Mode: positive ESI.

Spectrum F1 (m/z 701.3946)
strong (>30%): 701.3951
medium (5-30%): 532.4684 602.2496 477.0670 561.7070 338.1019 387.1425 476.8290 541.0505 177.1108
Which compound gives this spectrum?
Best ion formula, uncertain: C30H62NaO16+. This ion alone may not settle the call. tR 176 s.

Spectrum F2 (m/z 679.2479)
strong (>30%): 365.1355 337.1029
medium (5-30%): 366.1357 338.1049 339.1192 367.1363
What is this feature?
Candidate ion formulas, none certain: C33H40N2NaO12+ 0.14. tR 167 s.

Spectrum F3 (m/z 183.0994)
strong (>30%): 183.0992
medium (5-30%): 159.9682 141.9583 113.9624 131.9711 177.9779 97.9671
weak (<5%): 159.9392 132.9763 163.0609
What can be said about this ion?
Reads as inorganic or metal-containing ion. tR 56 s.

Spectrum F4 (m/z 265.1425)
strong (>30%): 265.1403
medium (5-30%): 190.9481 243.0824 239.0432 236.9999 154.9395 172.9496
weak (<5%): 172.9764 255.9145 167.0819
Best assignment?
Best ion formula, uncertain: C13H22NaO4+. This scan alone may not settle the call. tR 179 s.

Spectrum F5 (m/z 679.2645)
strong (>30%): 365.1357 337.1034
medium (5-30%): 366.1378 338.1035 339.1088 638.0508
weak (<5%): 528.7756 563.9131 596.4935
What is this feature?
Candidate ion formulas, none certain: C39H39N2O9+ 0.08. tR 44 s.

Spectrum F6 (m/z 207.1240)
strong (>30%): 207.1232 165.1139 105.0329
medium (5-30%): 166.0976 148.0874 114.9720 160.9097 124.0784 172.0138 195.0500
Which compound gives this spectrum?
The ion is C10H15N4O+. This scan alone may not settle the call. tR 181 s.
Peak assignments: m/z 207.1232 C10H15N4O+ precursor; m/z 166.0976 C8H12N3O+ (loss of C2H3N); m/z 165.1139 C8H13N4+ (loss of C2H2O); m/z 148.0874 C8H10N3+ (loss of C2H5NO); m/z 105.0329 C7H5O+

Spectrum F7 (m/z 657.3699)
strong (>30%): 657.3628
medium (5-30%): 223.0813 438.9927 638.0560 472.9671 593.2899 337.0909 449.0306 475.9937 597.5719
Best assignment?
Best ion formula, uncertain: C28H58NaO15+. This ion alone may not settle the call. tR 172 s.

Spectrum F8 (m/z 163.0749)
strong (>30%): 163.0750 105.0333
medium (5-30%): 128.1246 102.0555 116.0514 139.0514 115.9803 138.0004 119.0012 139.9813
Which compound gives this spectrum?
Likely formula C10H10O2 ([M+H]+, ion C10H11O2+). tR 114 s.

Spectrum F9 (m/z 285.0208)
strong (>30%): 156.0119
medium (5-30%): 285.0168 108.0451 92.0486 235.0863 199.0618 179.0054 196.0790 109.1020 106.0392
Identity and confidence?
[M+H]+ of C10H9ClN4O2S; best candidate, uncertain: Sulfachloropyridazine, Nc1ccc(S(=O)(=O)Nc2ccc(Cl)nn2)cc1. tR 153 s.
Candidates for C10H9ClN4O2S [M+H]+, with the chance of each: Sulfachloropyridazine, Nc1ccc(S(=O)(=O)Nc2ccc(Cl)nn2)cc1, p=58%; Sulfaclozine, Nc1ccc(S(=O)(=O)Nc2cncc(Cl)n2)cc1, p=37%; none of these, p=5%
Peak assignments: m/z 199.0618 C10H7N4O+ (loss of H3ClOS); m/z 156.0119 C6H6NO2S+; m/z 108.0451 C6H6NO+; m/z 106.0392 C5H4N3+; m/z 92.0486 C6H6N+

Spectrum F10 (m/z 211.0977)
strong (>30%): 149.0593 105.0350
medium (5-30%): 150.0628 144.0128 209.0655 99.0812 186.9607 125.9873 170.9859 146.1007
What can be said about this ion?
[M+H]+ of C11H14O4, probably 2-(2-Hydroxyethoxy)ethyl benzoate, O=C(OCCOCCO)c1ccccc1. Class: Benzene and substituted derivatives. This scan alone may not settle the call. tR 67 s.
Candidates for C11H14O4 [M+H]+, with the chance of each: 2-(2-Hydroxyethoxy)ethyl benzoate, O=C(OCCOCCO)c1ccccc1, p=77%; none of these, p=23%
Peak assignments: m/z 149.0593 C9H9O2+ (*CCOC(=O)c1ccccc1); m/z 99.0812 C6H11O+

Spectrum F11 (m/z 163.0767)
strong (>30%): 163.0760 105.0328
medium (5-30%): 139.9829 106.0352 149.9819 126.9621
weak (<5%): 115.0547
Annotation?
Likely formula C10H10O2 ([M+H]+, ion C10H11O2+). tR 127 s.
Candidates for C10H10O2 [M+H]+, with the chance of each: Allyl benzoate, C=CCOC(=O)c1ccccc1, p=17%; Benzoylacetone, CC(=O)CC(=O)c1ccccc1, p=11%; 1-(7-methoxycyclohepta-1,3,4,6-tetraen-1-yl)ethanone, COC1=CC=C=CC=C1C(C)=O, p=8%; 1-hexa-1,3,5-triynoxybutan-2-ol, C#CC#CC#COCC(O)CC, p=7%; cyclopropyl benzoate, O=C(OC1CC1)c1ccccc1, p=5%; none of these, p=52%
Peak assignments: m/z 163.0760 C10H11O2+ precursor; m/z 115.0547 C9H7+ (loss of CH4O2); m/z 105.0328 C7H5O+ (loss of C3H6O)

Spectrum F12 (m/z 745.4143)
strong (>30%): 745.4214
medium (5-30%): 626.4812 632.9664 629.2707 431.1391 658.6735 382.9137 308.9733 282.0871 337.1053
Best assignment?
Best ion formula, uncertain: C32H66NaO17+. This ion alone may not settle the call. tR 180 s.

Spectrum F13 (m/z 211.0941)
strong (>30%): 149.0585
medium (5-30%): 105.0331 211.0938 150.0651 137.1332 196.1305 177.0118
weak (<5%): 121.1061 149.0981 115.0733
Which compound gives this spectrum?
Best ion formula, uncertain: C9H16NaO4+. This scan alone may not settle the call. tR 177 s.

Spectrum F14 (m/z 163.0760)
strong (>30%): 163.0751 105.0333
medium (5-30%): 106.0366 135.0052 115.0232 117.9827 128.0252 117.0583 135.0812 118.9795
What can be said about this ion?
The ion is C10H11O2+. This scan alone may not settle the call. tR 34 s.
Candidates, with the chance of each: Benzoylacetone, CC(=O)CC(=O)c1ccccc1 as [M+H]+, p=26%; Allyl benzoate, C=CCOC(=O)c1ccccc1 as [M+H]+, p=17%; 3-hydroxypropyl benzoate, O=C(OCCCO)c1ccccc1 as [M+H-H2O]+, p=3%; none of these, p=54%
Peak assignments: m/z 163.0751 C10H11O2+ precursor; m/z 135.0812 C9H11O+ (loss of CO); m/z 105.0333 C7H5O+ (loss of C3H6O)

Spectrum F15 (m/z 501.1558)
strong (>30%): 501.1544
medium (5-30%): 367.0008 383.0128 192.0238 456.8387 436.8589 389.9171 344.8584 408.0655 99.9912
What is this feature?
Best ion formula, uncertain: C20H30NaO13+. This scan alone may not settle the call. tR 118 s.

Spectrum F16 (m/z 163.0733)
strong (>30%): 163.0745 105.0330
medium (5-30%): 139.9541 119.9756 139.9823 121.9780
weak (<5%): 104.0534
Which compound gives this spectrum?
Best ion formula, uncertain: C10H11O2+. tR 36 s.
Candidates for C10H10O2 [M+H]+, with the chance of each: Allyl benzoate, C=CCOC(=O)c1ccccc1, p=4%; Benzoylacetone, CC(=O)CC(=O)c1ccccc1, p=4%; 1-(7-methoxycyclohepta-1,3,4,6-tetraen-1-yl)ethanone, COC1=CC=C=CC=C1C(C)=O, p=3%; none of these, p=89%
Peak assignments: m/z 163.0745 C10H11O2+ precursor; m/z 105.0330 C7H5O+ (loss of C3H6O)

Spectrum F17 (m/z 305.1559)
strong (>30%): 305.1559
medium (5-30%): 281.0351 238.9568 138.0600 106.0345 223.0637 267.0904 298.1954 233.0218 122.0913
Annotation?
The ion is C12H26NaO7+. This ion alone may not settle the call. tR 110 s.

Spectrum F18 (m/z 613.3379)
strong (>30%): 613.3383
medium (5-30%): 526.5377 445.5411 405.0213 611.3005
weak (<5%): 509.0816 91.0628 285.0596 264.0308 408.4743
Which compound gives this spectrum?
Best ion formula, uncertain: C26H54NaO14+. This ion alone may not settle the call. tR 168 s.

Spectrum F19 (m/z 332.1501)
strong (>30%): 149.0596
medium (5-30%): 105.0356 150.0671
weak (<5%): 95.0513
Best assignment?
Best ion formula, uncertain: C18H22NO5+. This ion alone may not settle the call. tR 139 s.
Peak assignments: m/z 149.0596 C9H9O2+

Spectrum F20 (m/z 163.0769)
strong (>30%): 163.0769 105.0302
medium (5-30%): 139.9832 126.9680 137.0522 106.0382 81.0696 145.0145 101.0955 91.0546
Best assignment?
Fragments with one fitting formula: 91.0546 C7H7+, 81.0696 C6H9+. Often a marker: 91.0546 (benzyl or tropylium); isomers are possible. tR 184 s.

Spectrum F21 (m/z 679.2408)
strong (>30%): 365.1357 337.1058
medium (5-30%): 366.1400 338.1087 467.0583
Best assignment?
Best ion formula, uncertain: C35H35N8O5S+. This scan alone may not settle the call. tR 35 s.
Candidates for C35H34N8O5S [M+H]+, with the chance of each: [C-]#[N+]C(=Cc1cc2c(s1)-c1ccc(N(C)CCOC(=O)NCc3ccc(COc4nc(N)nc5nc[nH]c45)cc3)cc1C2(C)C)C(=O)OC, p=17%; COC(=O)C(C#N)=Cc1cc2c(s1)-c1ccc(N(C)CCOC(=O)NCc3ccc(COc4nc(N)nc5nc[nH]c45)cc3)cc1C2(C)C, p=7%; none of these, p=76%

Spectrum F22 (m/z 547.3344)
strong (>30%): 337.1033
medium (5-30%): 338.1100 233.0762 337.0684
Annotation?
The ion is C24H51O13+. This scan alone may not settle the call. Some main peaks are unassigned, so the spectrum may be mixed. tR 164 s.

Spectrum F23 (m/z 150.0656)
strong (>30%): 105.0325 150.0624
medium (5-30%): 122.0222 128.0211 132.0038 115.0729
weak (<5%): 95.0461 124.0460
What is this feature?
Best ion formula, uncertain: C7H8N3O+. This scan alone may not settle the call. tR 65 s.

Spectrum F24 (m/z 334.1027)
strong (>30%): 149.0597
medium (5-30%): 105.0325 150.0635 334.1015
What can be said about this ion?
Candidate ion formulas, none certain: C15H16N3O6+ 0.60. Top candidate: [M+H]+ of C15H15N3O6. Assuming C15H16N3O6+: fragment formulas: 149.0597 C9H9O2+, 105.0325 C7H5O+. tR 156 s.

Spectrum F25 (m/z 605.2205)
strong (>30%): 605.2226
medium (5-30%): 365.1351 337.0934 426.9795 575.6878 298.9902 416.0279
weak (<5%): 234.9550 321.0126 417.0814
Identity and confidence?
Best ion formula, uncertain: C28H38NaO13+. This scan alone may not settle the call. tR 153 s.

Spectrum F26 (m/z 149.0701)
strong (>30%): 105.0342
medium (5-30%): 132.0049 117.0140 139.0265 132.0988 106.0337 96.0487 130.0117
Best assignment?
Candidate ion formulas, none certain: C8H9N2O+ 0.17. tR 129 s.

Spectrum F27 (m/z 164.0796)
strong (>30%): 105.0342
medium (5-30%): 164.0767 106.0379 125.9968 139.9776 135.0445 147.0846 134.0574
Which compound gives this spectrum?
Best ion formula, uncertain: C10H11O2+. What was isolated is the M+1 isotope of that ion. tR 79 s.

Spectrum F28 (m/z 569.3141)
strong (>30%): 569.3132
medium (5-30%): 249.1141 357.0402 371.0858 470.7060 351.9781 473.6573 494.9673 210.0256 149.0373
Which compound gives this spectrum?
Best ion formula, uncertain: C24H50NaO13+. This ion alone may not settle the call. tR 164 s.

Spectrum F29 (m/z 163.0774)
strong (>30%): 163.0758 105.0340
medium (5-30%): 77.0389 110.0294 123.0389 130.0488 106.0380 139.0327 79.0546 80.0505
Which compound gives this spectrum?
Fragments with one fitting formula: 79.0546 C6H7+, 77.0389 C6H5+. tR 152 s.

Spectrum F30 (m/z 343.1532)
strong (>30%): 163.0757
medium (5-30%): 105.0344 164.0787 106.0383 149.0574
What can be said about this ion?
[M+H]+ of C20H22O5; best candidate, uncertain: Di(propylene glycol) dibenzoate, CC(COCC(C)OC(=O)c1ccccc1)OC(=O)c1ccccc1. This scan alone may not settle the call. tR 115 s.
Candidates for C20H22O5 [M+H]+, with the chance of each: Di(propylene glycol) dibenzoate, CC(COCC(C)OC(=O)c1ccccc1)OC(=O)c1ccccc1, p=52%; 2-(2-benzoyloxypropoxy)propyl benzoate, CC(COC(=O)c1ccccc1)OCC(C)OC(=O)c1ccccc1, p=7%; 3-(3-benzoyloxypropoxy)propyl benzoate, O=C(OCCCOCCCOC(=O)c1ccccc1)c1ccccc1, p=5%; none of these, p=36%
Peak assignments: m/z 163.0757 C10H11O2+

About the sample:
Sample origin: Homo sapiens
Instrument: maXis
Study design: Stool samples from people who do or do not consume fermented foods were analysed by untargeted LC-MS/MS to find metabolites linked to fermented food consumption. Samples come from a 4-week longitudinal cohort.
Sample metadata: material: feces
Project: Danone fermentation study
Keywords: fecal, fermentation, fermented foods
